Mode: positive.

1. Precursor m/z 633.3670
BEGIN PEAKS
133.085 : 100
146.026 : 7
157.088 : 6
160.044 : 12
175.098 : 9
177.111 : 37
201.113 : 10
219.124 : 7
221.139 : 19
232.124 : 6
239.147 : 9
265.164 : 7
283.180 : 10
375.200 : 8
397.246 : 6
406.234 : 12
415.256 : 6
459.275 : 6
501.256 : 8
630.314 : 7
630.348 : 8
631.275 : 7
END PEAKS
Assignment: Tentative composition C28H57O15+. A better scan would help confirm this. Retention 5.9 min.
Structure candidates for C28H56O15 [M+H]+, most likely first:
  COC(=O)CCOCCOCCOCCOCCOCCOCCOCCOCCOCCOCCOCCOCCO: 0.27
  CC(=O)OCCOCCOCCOCCOCCOCCOCCOCCOCCOCCOCCOCCOCCO: 0.07
  none of these: 0.66

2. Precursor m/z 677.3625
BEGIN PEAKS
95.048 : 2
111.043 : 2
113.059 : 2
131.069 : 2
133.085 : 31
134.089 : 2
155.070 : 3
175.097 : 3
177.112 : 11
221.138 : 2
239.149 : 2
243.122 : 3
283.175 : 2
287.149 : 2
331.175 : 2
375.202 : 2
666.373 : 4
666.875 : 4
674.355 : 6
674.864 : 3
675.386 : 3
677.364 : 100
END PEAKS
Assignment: Ranked ion formulas (unconfirmed): C40H53O9+, score 0.10. Retention 5.9 min.

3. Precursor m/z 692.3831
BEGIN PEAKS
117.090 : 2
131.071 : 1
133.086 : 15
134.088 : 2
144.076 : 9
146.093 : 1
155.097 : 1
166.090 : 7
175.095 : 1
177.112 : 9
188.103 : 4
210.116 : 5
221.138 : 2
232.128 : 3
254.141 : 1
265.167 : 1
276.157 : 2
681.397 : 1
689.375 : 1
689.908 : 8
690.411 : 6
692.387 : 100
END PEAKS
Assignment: Tentative composition C33H58NO14+. A better scan would help confirm this. Retention 6.3 min.

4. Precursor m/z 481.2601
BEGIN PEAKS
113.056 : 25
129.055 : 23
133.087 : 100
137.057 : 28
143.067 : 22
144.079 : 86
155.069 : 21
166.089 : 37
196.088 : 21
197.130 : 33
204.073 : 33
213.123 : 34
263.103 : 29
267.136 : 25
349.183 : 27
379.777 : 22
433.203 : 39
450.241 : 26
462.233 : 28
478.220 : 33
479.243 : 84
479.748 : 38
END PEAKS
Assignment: Tentatively decaethylene glycol, OCCOCCOCCOCCOCCOCCOCCOCCOCCOCCO (C20H42O11, [M+Na]+). A better scan would help confirm this. Retention 5.8 min.
Structure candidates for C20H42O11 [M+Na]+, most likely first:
  decaethylene glycol, OCCOCCOCCOCCOCCOCCOCCOCCOCCOCCO: 0.64
  none of these: 0.36

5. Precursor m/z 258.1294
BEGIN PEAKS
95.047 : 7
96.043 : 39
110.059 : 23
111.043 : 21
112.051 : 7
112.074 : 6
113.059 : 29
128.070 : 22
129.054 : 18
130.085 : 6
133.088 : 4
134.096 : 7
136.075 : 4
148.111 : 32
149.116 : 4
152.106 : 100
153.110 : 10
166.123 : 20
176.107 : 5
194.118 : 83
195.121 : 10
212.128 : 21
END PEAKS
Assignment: Fragment formulas: 194.118 C11H16NO2+, 152.106 C9H14NO+, 96.043 C5H6NO+. Ion C12H20NO5+, likely [M+H]+ of C12H19NO5; structure open. Retention 5.3 min.

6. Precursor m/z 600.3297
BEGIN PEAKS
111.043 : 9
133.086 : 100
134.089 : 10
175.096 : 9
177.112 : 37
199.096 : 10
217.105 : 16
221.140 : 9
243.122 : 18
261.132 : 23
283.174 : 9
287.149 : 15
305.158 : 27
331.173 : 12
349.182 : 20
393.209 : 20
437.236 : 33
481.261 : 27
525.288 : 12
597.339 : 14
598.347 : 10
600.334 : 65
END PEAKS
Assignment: Ranked ion formulas (unconfirmed): C37H46NO6+, score 0.10. Retention 5.7 min.

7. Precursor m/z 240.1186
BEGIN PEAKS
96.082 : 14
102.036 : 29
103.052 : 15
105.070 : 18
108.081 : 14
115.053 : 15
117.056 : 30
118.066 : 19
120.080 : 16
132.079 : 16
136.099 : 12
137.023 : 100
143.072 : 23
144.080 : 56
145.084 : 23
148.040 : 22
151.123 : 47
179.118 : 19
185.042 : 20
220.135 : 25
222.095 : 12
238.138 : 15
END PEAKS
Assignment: Low-mass fragments fit 151.123 C9H15N2+, 108.081 C7H10N+, 96.082 C6H10N+. Retention 5.4 min.

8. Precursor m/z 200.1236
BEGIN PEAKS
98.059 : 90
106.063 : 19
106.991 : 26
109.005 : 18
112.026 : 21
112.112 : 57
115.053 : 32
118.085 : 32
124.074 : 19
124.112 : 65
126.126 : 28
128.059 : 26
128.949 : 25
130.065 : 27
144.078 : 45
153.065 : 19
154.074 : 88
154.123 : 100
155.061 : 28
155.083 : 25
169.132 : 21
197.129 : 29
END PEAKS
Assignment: Low-mass fragments fit 124.112 C8H14N+, 118.085 C5H12NO2+. Retention 5.5 min.

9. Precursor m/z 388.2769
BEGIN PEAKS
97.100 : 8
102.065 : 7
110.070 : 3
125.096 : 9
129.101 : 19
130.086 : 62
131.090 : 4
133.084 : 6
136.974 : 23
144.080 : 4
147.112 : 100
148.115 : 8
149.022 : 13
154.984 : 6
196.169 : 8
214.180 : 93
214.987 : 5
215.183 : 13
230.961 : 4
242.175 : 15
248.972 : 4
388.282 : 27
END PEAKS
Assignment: Ion C19H38N3O5+, likely [M+H]+ of C19H37N3O5; structure open. A better scan would help confirm this. Retention 5.5 min.
Structure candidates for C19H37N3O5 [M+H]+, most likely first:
  CCCCCC(O)CC(=O)NC(C(=O)NC(CCCCN)C(=O)O)C(C)C (in silico): 0.14
  none of these: 0.86

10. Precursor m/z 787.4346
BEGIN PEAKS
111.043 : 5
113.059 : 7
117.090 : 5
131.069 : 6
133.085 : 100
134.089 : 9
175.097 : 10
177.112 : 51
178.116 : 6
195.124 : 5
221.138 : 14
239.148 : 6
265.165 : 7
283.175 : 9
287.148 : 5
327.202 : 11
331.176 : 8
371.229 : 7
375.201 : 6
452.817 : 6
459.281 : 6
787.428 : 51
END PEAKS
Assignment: Assigned ions: 327.202 C14H31O8+, 175.097 C8H15O4+. Tentative composition C36H67O18+. Retention 6.2 min.

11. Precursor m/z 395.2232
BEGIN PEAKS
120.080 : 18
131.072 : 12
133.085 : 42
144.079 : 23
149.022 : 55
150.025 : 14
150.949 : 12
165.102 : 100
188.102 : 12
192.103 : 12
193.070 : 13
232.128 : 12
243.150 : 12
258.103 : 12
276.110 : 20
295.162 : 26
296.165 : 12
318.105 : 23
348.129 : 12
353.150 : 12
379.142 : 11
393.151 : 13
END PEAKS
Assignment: Unknown. Retention 5.6 min.

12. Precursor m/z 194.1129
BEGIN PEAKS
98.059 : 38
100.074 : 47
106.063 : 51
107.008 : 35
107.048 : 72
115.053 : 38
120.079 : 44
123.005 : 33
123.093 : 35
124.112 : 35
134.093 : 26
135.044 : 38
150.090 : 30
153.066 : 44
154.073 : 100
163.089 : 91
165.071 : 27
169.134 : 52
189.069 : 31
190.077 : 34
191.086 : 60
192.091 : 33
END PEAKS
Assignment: Mass differences fit C2H4O2 to 134.093. Retention 5.4 min.

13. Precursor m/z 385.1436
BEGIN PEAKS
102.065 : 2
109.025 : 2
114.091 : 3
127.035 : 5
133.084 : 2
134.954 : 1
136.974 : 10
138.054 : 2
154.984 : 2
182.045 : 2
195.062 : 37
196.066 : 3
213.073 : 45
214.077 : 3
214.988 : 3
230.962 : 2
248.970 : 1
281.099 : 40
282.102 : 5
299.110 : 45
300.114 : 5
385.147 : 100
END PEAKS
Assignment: Fragment formulas: 127.035 C4H8NaO3+, 109.025 C4H6NaO2+. Likely CC(O)CC(=O)OC(C)CC(=O)OC(C)CC(=O)OC(C)CC(=O)O (C16H26O9, [M+Na]+). Likely class: Carboxylic acids and derivatives. Retention 6.2 min.
Structure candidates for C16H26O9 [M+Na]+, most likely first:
  CC(O)CC(=O)OC(C)CC(=O)OC(C)CC(=O)OC(C)CC(=O)O: 0.77
  none of these: 0.23

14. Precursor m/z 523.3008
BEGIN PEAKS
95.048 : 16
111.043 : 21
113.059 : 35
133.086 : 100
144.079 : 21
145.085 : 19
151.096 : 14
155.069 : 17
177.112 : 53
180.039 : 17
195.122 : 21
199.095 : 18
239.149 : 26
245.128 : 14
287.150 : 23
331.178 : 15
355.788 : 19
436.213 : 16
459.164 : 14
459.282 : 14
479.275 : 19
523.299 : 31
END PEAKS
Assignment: Mass differences fit CH2O2 + H2O to 459.282. Retention 5.6 min.

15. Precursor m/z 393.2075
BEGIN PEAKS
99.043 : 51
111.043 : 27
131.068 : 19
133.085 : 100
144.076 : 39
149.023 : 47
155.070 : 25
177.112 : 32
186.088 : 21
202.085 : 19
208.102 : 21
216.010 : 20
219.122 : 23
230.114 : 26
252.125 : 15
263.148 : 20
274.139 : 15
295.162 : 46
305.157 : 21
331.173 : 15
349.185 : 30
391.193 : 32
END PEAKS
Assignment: No confident match or formula. Retention 5.4 min.

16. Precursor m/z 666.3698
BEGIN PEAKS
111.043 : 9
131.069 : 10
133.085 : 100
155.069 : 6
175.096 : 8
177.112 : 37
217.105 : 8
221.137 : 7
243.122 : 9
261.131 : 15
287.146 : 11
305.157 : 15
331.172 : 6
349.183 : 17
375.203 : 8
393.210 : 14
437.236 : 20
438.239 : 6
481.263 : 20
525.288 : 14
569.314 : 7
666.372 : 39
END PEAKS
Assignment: Ranked ion formulas (unconfirmed): C31H56NO14+, score 0.09. Retention 5.9 min.

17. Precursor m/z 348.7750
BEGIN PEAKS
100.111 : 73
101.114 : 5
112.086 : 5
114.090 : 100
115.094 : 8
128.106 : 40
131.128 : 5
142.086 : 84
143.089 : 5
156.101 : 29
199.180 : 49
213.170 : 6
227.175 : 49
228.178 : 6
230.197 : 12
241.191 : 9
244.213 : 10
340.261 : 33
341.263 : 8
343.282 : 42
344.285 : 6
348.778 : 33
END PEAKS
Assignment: Low-mass fragments fit 131.128 C5H15N4+, 100.111 C6H14N+. Retention 5.4 min.

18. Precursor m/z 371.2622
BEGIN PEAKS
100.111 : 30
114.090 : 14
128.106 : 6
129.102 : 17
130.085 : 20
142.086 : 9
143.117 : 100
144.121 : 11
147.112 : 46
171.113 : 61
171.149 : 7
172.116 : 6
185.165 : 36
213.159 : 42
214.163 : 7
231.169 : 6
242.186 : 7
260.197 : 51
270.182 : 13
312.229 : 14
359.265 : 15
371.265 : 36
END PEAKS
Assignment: Tentative composition C23H35N2O2+. A better scan would help confirm this. Retention 5.8 min.

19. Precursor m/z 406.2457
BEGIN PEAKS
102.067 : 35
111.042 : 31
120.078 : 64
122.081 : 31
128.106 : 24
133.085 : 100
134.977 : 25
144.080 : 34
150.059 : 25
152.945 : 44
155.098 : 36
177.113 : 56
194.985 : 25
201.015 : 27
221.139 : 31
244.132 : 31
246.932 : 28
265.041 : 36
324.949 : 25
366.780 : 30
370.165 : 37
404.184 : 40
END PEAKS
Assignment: No confident match or formula. Retention 5.7 min.

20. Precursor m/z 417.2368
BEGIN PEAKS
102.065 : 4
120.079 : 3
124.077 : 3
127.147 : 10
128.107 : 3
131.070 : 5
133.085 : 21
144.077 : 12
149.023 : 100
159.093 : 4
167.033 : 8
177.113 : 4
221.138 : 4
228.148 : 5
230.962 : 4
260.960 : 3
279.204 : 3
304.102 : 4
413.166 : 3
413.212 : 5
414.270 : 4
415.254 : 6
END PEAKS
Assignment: Ion C23H33N2O5+, likely [M+H]+ of C23H32N2O5; structure open. A better scan would help confirm this. Retention 5.7 min.

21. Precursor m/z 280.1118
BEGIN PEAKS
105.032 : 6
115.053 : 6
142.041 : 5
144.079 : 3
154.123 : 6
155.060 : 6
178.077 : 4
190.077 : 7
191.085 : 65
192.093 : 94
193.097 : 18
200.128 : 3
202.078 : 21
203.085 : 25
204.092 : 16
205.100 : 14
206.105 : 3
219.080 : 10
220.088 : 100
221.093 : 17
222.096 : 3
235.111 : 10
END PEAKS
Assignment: Tentative composition C12H19NNaO5+. Another ion of the same compound would help confirm this. Much of the strong signal is not assigned to this ion. Retention 5.4 min.

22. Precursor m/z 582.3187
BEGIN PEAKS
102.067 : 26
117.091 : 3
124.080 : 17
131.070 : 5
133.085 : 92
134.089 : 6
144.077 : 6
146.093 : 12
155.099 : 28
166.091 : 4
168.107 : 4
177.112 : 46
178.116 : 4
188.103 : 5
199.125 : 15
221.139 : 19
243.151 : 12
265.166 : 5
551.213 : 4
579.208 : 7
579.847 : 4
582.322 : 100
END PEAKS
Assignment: Tentative composition C24H53ClNO12+. Retention 6.1 min.
Structure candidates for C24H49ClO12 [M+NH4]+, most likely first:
  OCCOCCOCCOCCOCCOCCOCCOCCOCCOCCOCCOCCCl: 0.50
  none of these: 0.50

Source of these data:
Source: Photorhabdus or Xenorhabdus
Acquired on: impact
Preparation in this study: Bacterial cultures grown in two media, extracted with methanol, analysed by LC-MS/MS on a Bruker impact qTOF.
Material: bacterial culture extract
Method: Bruker impact qTOF LC-MS/MS
Extract: methanol
Title: PhotoXeno Thai screen
